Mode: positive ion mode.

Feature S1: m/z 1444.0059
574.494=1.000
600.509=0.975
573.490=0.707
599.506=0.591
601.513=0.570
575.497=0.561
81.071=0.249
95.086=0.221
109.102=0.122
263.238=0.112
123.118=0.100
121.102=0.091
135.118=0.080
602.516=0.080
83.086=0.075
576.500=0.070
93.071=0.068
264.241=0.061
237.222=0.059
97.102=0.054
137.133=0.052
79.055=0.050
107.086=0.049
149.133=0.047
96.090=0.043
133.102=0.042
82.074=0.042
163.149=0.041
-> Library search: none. No formula scored well. Low-mass fragments fit 137.133 C10H17+, 135.118 C10H15+, 123.118 C9H15+, 109.102 C8H13+, 97.102 C7H13+, 95.086 C7H11+, 93.071 C7H9+, 83.086 C6H11+, 81.071 C6H9+, 79.055 C6H7+. It comes off at 15.4 min. Collision energy 25.

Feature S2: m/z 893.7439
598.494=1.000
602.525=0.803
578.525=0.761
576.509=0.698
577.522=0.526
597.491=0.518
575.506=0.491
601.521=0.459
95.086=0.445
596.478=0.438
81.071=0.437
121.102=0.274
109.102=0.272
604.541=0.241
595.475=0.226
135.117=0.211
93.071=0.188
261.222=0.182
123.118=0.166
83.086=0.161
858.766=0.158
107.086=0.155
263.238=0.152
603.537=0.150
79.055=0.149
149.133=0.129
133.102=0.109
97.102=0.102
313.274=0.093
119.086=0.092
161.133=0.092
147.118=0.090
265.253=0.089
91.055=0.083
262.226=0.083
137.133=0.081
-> Composition C57H98NO6+; not identified further. The selected precursor is its M+1 isotope peak. The spectrum may be mixed. It comes off at 15.4 min. Collision energy 25.

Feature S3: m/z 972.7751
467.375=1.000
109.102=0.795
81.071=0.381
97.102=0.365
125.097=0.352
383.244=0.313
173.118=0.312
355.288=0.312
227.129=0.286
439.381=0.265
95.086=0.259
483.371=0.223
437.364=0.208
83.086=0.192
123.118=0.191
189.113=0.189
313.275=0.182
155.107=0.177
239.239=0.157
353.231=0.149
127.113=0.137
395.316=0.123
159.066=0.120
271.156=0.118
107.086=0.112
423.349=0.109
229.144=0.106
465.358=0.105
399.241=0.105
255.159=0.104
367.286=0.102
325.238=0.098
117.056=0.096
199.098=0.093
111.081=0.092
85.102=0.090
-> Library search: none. No formula scored well. Low-mass fragments fit 127.113 C8H15O+, 125.097 C8H13O+, 123.118 C9H15+, 117.056 C5H9O3+, 111.081 C7H11O+, 109.102 C8H13+, 107.086 C8H11+, 97.102 C7H13+, 95.086 C7H11+, 85.102 C6H13+, 83.086 C6H11+, 81.071 C6H9+. It comes off at 15.4 min. Collision energy 25.

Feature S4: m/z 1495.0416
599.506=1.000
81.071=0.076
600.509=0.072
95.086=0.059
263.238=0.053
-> Ion formula probably C83H150NO17P2+. This scan alone may not settle the call. Much of the strong signal is not assigned to this ion. It comes off at 15.4 min. Collision energy 25.

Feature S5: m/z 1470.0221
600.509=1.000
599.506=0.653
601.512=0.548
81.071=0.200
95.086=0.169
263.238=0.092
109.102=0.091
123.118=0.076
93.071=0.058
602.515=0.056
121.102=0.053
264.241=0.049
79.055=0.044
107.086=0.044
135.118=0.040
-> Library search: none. No formula scored well. Low-mass fragments fit 123.118 C9H15+, 109.102 C8H13+, 95.086 C7H11+, 93.071 C7H9+, 81.071 C6H9+. It comes off at 15.4 min. Collision energy 25.

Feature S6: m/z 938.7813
577.521=1.000 <C35H70NaO4+>
95.086=0.257 <C7H11+>
81.071=0.212 <C6H9+>
109.102=0.159 <C8H13+>
575.506=0.149
309.223=0.131 <C20H30NaO+>
83.087=0.127 <C6H11+>
665.517=0.123 <C41H70NaO5+>
145.102=0.122 <C11H13+>
313.275=0.115
639.501=0.114 <C39H68NaO5+>
121.102=0.112
88.113=0.112 <C5H14N+>
339.290=0.108 <C19H40NaO3+>
93.071=0.103 <C7H9+>
91.055=0.102 <C7H7+>
117.071=0.098 <C9H9+>
131.086=0.092 <C10H11+>
97.102=0.091 <C7H13+>
291.212=0.086
135.118=0.084 <C10H15+>
265.253=0.084 <C16H34NaO+>
576.508=0.083
171.118=0.080 <C13H15+>
119.086=0.078 <C9H11+>
123.118=0.078 <C9H15+>
169.102=0.075 <C13H13+>
79.055=0.074 <C6H7+>
159.117=0.074 <C12H15+>
157.102=0.072 <C12H13+>
143.086=0.072 <C11H11+>
239.238=0.071
107.086=0.070 <C8H11+>
133.102=0.068 <C10H13+>
129.071=0.067 <C10H9+>
105.071=0.067 <C8H9+>
-> Ion formula probably C57H105NNaO7+. This ion alone may not settle the call. Confidence 0.64. It comes off at 15.4 min. Collision energy 25.

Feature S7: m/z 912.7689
551.505=1.000 <C33H68NaO4+>
639.502=0.261 <C39H68NaO5+>
95.086=0.247 <C7H11+>
313.275=0.205
81.071=0.203 <C6H9+>
88.113=0.165 <C5H14N+>
109.102=0.161 <C8H13+>
309.222=0.136 <C20H30NaO+>
83.086=0.133 <C6H11+>
239.238=0.131
145.102=0.115 <C11H13+>
85.102=0.107 <C6H13+>
91.055=0.098 <C7H7+>
131.086=0.092 <C10H11+>
575.506=0.092
123.118=0.083 <C9H15+>
93.071=0.081 <C7H9+>
117.071=0.080 <C9H9+>
119.086=0.077 <C9H11+>
143.086=0.076 <C11H11+>
157.102=0.076 <C12H13+>
171.118=0.075 <C13H15+>
199.149=0.074 <C15H19+>
97.102=0.073 <C7H13+>
133.102=0.072 <C10H13+>
105.071=0.071 <C8H9+>
169.102=0.071 <C13H13+>
291.212=0.071 <C22H27+>
129.070=0.068 <C10H9+>
159.118=0.066 <C12H15+>
79.055=0.065 <C6H7+>
601.522=0.062
121.102=0.061
197.133=0.056
185.134=0.055 <C14H17+>
183.117=0.054 <C14H15+>
-> Ion formula probably C55H103NNaO7+. This ion alone may not settle the call. Confidence 0.69. It comes off at 15.5 min. Collision energy 25.

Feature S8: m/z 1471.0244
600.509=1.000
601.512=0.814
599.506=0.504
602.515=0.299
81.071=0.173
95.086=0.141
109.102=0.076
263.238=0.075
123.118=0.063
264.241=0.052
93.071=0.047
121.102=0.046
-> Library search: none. No formula scored well. Low-mass fragments fit 123.118 C9H15+, 109.102 C8H13+, 95.086 C7H11+, 81.071 C6H9+. It comes off at 15.5 min. Collision energy 25.

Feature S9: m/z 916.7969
571.475=1.000 <C37H63O4+>
81.071=0.466 <C6H9+>
95.086=0.401 <C7H11+>
621.491=0.384
121.102=0.368
93.071=0.358 <C7H9+>
645.491=0.344
573.490=0.333 <C37H65O4+>
311.263=0.332 <C22H33N+•>
617.520=0.297 <C39H69O5+>
135.117=0.289 <C10H15+>
603.538=0.277 <C39H71O4+>
79.055=0.273 <C6H7+>
107.086=0.263 <C8H11+>
91.055=0.245 <C7H7+>
119.086=0.213 <C9H11+>
109.102=0.207 <C8H13+>
83.087=0.198 <C6H11+>
131.086=0.196 <C10H11+>
163.149=0.195 <C12H19+>
133.102=0.192 <C10H13+>
105.071=0.167 <C8H9+>
145.102=0.152 <C11H13+>
243.212=0.146
159.118=0.144 <C12H15+>
123.118=0.134 <C9H15+>
147.118=0.134 <C11H15+>
117.071=0.127 <C9H9+>
149.133=0.127 <C11H17+>
161.133=0.122 <C12H17+>
173.134=0.113 <C13H17+>
171.118=0.107 <C13H15+>
201.165=0.100 <C15H21+>
619.468=0.098
175.149=0.093 <C13H19+>
293.227=0.091
-> Ion formula probably C57H106NO7+. Confidence 0.74. The spectrum may be mixed. It comes off at 15.5 min. Collision energy 25.

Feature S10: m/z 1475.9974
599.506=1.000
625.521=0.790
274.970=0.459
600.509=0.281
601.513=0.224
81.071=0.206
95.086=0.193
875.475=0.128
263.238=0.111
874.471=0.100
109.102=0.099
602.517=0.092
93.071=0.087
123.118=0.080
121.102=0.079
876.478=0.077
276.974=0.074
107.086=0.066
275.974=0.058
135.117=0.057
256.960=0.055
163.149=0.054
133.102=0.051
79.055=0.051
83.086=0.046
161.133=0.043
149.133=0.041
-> Ion formula probably C83H145O17P2+. Much of the strong signal is not assigned to this ion. It comes off at 15.5 min. Collision energy 25.

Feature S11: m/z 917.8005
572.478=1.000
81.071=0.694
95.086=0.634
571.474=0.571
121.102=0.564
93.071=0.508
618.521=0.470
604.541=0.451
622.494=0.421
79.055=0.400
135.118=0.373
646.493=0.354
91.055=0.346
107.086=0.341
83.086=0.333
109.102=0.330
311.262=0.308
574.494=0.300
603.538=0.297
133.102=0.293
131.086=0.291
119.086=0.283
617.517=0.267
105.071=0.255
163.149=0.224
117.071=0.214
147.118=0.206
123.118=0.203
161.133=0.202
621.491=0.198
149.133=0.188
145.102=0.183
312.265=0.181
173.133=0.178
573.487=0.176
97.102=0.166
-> Ion formula probably C57H106NO7+. The selected precursor is its M+1 isotope peak. Confidence 0.78. The spectrum may be mixed. It comes off at 15.5 min. Collision energy 25.

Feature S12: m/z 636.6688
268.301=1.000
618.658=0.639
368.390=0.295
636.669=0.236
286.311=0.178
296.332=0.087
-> Composition C42H86NO2+; not identified further. It comes off at 15.5 min. Collision energy 25.

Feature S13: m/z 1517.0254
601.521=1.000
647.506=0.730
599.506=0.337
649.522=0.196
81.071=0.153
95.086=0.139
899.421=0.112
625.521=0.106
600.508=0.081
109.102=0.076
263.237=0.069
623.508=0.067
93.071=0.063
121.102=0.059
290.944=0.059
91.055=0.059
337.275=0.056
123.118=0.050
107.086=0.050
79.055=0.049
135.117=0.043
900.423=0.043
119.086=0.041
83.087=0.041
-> Ion formula probably C85H148NO17P2+. Much of the strong signal is not assigned to this ion. It comes off at 15.5 min. Collision energy 25.

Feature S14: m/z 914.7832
599.506=1.000 <C39H67O4+>
623.506=0.889
257.191=0.855
313.275=0.837
95.086=0.768 <C7H11+>
81.071=0.742 <C6H9+>
603.537=0.587
615.502=0.564 <C39H67O5+>
569.458=0.521
131.086=0.512 <C10H11+>
601.520=0.502
109.102=0.496 <C8H13+>
215.180=0.486 <C16H23+>
91.055=0.484 <C7H7+>
93.071=0.445 <C7H9+>
117.071=0.428 <C9H9+>
577.521=0.401
119.086=0.392 <C9H11+>
121.102=0.392
145.102=0.390 <C11H13+>
575.506=0.378 <C37H67O4+>
593.517=0.369 <C37H69O5+>
79.055=0.351 <C6H7+>
105.071=0.350 <C8H9+>
133.102=0.339 <C10H13+>
337.275=0.336
83.087=0.327 <C6H11+>
229.196=0.316 <C17H25+>
135.118=0.306 <C10H15+>
107.086=0.296 <C8H11+>
159.117=0.294 <C12H15+>
173.133=0.278 <C13H17+>
123.118=0.269 <C9H15+>
161.133=0.269 <C12H17+>
239.180=0.248
149.133=0.240 <C11H17+>
-> Composition C57H104NO7+; not identified further. This scan alone may not settle the call. Confidence 0.93. It comes off at 15.5 min. Collision energy 25.

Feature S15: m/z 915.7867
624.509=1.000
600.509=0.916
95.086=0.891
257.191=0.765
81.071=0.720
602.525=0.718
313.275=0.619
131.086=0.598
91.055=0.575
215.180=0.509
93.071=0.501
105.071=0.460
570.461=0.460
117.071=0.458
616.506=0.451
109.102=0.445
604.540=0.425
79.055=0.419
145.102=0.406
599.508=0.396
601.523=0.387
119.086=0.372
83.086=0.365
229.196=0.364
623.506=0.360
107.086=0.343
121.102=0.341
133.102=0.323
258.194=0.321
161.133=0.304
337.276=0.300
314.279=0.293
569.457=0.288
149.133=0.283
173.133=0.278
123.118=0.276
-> Composition C57H104NO7+; not identified further. Class: Glycerolipids. The selected precursor is its M+1 isotope peak. Confidence 0.93. It comes off at 15.5 min. Collision energy 25.

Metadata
Mass spectrometer: Thermo Q Exactive Plus Orbitrap
Sample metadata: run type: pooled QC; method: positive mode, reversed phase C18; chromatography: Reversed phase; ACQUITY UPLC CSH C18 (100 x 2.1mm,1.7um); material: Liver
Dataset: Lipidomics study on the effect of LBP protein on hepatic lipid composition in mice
